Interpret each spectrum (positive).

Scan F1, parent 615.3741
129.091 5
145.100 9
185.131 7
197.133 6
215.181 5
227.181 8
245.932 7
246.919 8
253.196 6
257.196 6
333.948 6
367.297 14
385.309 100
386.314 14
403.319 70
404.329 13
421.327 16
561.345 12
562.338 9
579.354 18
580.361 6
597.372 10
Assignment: Mass differences fit 2 H2O to 579.354, 3 H2O to 561.345. Main product ions: 403.319 C26H43O3+, 385.309 C26H41O2+. Ion C32H55O11+, likely [M+H]+ of C32H54O11; structure open. Estimated probability 0.82. Eluted at 4.1 min.

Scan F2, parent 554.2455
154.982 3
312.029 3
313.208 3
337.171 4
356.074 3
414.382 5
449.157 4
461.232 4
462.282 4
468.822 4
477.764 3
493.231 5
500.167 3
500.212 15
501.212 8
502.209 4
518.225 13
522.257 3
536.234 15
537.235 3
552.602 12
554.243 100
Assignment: Mass differences fit H2O to 536.234, 2 H2O to 518.225, 3 H2O to 500.212. Candidate ion formulas, none certain: C27H35F3N3O6+, score 0.11. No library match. Eluted at 3.8 min.

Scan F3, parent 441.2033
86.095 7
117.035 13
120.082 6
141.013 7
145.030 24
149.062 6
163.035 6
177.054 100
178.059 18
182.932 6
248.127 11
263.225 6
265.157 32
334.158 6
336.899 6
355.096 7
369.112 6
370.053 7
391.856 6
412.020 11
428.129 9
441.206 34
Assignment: Fragments: 248.127 C14H18NO3+, 177.054 C10H9O3+, 163.035 C4H7N2O5+, 120.082 C8H10N+. Likely Diferuloyl putrescine, COc1cc(C=CC(=O)NCCCCNC(=O)C=Cc2ccc(O)c(OC)c2)ccc1O or a close isomer (C24H28N2O6, [M+H]+). Estimated probability 0.74. Eluted at 3.5 min.
Chance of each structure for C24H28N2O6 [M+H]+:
  Diferuloyl putrescine, COc1cc(C=CC(=O)NCCCCNC(=O)C=Cc2ccc(O)c(OC)c2)ccc1O (0.45)
  COc1ccc(C=CC(=O)NCCCCNC(=O)C=Cc2ccc(OC)c(O)c2)cc1O (0.11)
  COc1cc(C=CC(=O)N(CCCCN)C(=O)C=Cc2ccc(O)c(OC)c2)ccc1O (0.04)
  other (0.40)

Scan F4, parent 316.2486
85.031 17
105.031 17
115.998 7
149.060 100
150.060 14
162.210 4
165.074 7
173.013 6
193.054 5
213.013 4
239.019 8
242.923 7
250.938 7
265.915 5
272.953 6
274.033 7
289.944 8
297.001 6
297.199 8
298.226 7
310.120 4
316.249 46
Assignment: Composition C17H34NO4+; not identified further. A better scan would help confirm this. Estimated probability 0.97. Eluted at 4.3 min.

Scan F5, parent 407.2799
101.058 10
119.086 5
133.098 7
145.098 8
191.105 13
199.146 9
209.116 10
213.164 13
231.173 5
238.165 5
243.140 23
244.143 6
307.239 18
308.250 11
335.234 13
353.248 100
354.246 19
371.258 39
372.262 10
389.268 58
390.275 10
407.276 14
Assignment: Mass differences fit H2O to 389.268, 2 H2O to 371.258, 3 H2O to 353.248. Assigned ions: 389.268 C24H37O4+, 371.258 C24H35O3+, 353.248 C24H33O2+. Tentatively 3-alpha-7-beta-12-keto, CC(CCC(=O)O)C1CCC2C3C(O)CC4CC(O)CCC4(C)C3CC(=O)C12C (C24H38O5, [M+H]+). Estimated probability 0.55. Eluted at 4.2 min.
Chance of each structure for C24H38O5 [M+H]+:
  3-alpha-7-beta-12-keto, CC(CCC(=O)O)C1CCC2C3C(O)CC4CC(O)CCC4(C)C3CC(=O)C12C (0.55)
  3alpha,12beta-Dihydroxy-11-oxo-5beta-cholan-24-oic Acid, CC(CCC(=O)O)C1CCC2C3CCC4CC(O)CCC4(C)C3C(=O)C(O)C12C (0.05)
  CC(CCC(=O)O)C1CC(=O)C2C3CCC4CC(O)CCC4(C)C3CC(O)C12C (0.04)
  other (0.36)

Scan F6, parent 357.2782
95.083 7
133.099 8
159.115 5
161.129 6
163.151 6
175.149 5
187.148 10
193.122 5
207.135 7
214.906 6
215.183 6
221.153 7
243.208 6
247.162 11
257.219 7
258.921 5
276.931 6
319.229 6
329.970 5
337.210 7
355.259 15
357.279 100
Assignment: Composition C24H37O2+; not identified further. A better scan would help confirm this. Eluted at 4.4 min.

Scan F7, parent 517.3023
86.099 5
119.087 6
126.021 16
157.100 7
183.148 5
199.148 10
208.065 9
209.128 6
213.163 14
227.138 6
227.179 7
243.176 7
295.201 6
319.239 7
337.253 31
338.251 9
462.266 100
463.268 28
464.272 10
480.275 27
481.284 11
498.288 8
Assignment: Mass differences fit 2 H2O to 481.284. By mass alone: 119.087 C9H11+. No formula scored well. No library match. Eluted at 3.8 min.

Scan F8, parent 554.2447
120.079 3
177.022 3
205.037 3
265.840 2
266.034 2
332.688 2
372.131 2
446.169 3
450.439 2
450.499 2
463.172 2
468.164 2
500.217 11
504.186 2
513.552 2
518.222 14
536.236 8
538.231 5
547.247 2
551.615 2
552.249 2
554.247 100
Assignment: Mass differences fit H2O to 536.236, 2 H2O to 518.222. No formula scored well. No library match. Eluted at 3.8 min.

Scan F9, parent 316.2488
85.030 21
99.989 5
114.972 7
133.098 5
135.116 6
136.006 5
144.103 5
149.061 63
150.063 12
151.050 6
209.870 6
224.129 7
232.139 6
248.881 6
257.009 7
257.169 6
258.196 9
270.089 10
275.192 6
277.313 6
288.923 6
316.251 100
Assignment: Peaks explained: 149.061 C9H9O2+, 135.116 C10H15+. Best ion formula, uncertain: C17H34NO4+. Eluted at 4.3 min.

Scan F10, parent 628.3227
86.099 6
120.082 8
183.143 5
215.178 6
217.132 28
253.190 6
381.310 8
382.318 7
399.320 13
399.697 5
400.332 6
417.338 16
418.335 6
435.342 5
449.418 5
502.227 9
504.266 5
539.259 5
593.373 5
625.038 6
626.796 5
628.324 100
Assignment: By mass alone: 120.082 C8H10N+. Possible markers: 120.082 (phenylalanine immonium). No formula scored well. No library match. Eluted at 4.2 min.

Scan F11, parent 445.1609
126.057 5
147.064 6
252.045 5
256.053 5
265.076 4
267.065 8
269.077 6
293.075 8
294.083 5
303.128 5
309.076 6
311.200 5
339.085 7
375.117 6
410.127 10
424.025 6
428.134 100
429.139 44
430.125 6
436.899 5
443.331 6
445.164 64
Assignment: Mass differences fit NH3 to 428.134. Main product ions: 428.134 C22H22NO8+, 410.127 C22H20NO7+. Best ion formula, uncertain: C22H25N2O8+. Estimated probability 0.55. Eluted at 3.7 min.

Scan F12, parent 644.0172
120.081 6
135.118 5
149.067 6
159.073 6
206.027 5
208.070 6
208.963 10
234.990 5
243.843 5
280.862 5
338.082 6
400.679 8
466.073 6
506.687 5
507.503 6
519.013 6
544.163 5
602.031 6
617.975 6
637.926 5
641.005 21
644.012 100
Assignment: By mass alone: 135.118 C10H15+, 120.081 C8H10N+. Possible markers: 120.081 (phenylalanine immonium). No formula scored well. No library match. Eluted at 3.4 min.

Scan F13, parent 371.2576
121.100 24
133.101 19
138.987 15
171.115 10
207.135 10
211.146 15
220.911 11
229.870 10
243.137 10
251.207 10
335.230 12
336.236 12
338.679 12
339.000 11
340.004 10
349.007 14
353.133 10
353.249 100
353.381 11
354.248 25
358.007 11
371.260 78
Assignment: Mass differences fit H2O to 353.249. Assigned ions: 353.249 C24H33O2+, 243.137 C16H19O2+, 133.101 C10H13+, 121.100 C9H13+. Best ion formula, uncertain: C24H35O3+. Eluted at 3.6 min.

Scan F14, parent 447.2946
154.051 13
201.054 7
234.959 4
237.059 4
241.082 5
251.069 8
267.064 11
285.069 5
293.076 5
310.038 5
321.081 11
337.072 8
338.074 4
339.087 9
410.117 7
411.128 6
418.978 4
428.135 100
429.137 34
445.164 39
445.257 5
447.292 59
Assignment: Best ion formula, uncertain: C21H44NaO8+. This ion alone may not settle the call. Some main peaks are unassigned, so the spectrum may be mixed. Eluted at 3.9 min.

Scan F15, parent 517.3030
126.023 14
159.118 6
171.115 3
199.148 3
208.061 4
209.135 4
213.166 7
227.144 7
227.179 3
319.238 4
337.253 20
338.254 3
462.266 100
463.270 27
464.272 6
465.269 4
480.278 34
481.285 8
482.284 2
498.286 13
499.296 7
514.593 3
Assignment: Candidate ion formulas, none certain: C25H46N2O7P+, score 0.54. Top candidate: [M+H]+ of C25H45N2O7P. Under C25H46N2O7P+: fragments: 481.285 C25H42N2O5P+, 227.144 C16H19O+. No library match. Eluted at 3.8 min.

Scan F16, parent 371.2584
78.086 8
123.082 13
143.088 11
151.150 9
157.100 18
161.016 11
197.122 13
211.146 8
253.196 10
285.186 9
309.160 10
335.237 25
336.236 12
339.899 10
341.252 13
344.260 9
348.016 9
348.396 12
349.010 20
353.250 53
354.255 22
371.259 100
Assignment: Mass differences fit 2 H2O to 335.237. Assigned ions: 353.250 C24H33O2+, 335.237 C24H31O+, 253.196 C19H25+, 157.100 C12H13+. Composition C24H35O3+; not identified further. Eluted at 3.9 min.

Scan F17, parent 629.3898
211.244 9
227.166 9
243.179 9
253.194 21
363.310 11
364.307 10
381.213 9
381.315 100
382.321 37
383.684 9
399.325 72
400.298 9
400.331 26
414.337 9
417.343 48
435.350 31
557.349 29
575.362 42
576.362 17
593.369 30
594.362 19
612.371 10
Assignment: Mass differences fit 2 H2O to 593.369. Ion C33H57O11+, likely [M+H]+ of C33H56O11; structure open. Likely class: Steroids and steroid derivatives. Estimated probability 0.82. Eluted at 4.3 min.

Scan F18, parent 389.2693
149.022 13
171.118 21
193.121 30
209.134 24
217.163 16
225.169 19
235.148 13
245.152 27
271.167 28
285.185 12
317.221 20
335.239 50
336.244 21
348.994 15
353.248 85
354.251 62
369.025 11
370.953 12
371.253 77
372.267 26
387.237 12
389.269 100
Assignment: Mass differences fit 2 H2O to 353.248, 3 H2O to 335.239. Fragments: 353.248 C24H33O2+, 335.239 C24H31O+, 245.152 C16H21O2+, 193.121 C12H17O2+. Ion C24H37O4+, likely [M+H]+ of C24H36O4; structure open. Eluted at 4.2 min.

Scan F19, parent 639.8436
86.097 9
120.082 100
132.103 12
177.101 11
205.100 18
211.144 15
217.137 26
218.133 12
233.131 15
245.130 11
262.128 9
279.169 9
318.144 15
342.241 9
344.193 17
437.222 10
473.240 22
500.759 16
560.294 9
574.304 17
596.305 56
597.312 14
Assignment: By mass alone: 132.103 C6H14NO2+, 86.097 C5H12N+. No formula scored well. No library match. Eluted at 4.0 min.

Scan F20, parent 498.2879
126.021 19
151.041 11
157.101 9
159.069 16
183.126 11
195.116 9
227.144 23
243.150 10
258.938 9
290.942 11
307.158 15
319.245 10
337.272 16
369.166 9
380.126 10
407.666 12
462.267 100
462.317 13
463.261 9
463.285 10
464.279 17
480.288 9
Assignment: Mass differences fit 2 H2O to 462.267. Assigned ions: 462.267 C26H40NO4S+, 227.144 C16H19O+, 126.021 C2H8NO3S+. Best ion formula, uncertain: C26H44NO6S+. Estimated probability 0.60. Eluted at 3.8 min.

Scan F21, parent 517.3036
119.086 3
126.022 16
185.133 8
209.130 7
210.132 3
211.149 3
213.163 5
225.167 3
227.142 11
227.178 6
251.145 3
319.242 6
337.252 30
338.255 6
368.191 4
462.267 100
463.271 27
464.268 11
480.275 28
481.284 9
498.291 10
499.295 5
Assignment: Candidate ion formulas, none certain: C25H46N2O7P+, score 0.59; C32H41N2O4+, score 0.08. Top candidate: [M+H]+ of C25H45N2O7P. Under C25H46N2O7P+: assigned ions: 499.295 C25H44N2O6P+, 481.284 C25H42N2O5P+, 227.178 C17H23+, 213.163 C16H21+, 185.133 C14H17+. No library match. Eluted at 3.8 min.

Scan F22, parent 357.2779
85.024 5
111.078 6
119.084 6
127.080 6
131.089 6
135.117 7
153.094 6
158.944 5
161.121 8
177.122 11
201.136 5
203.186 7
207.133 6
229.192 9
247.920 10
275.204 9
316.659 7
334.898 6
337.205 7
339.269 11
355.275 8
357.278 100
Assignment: Peaks explained: 339.269 C24H35O+, 135.117 C10H15+. Best ion formula, uncertain: C24H37O2+. Eluted at 4.4 min.

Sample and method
Sample origin: Homo sapiens
Acquired on: impact
Run details: extract: ethanol-water (9:1); time: day 0; clinical group: healthy; material: feces; method: C18 reverse phase, ESI positive, Maxis Impact HD
Data set: Malawi Legume Study
Tags: Stool, metabolomics
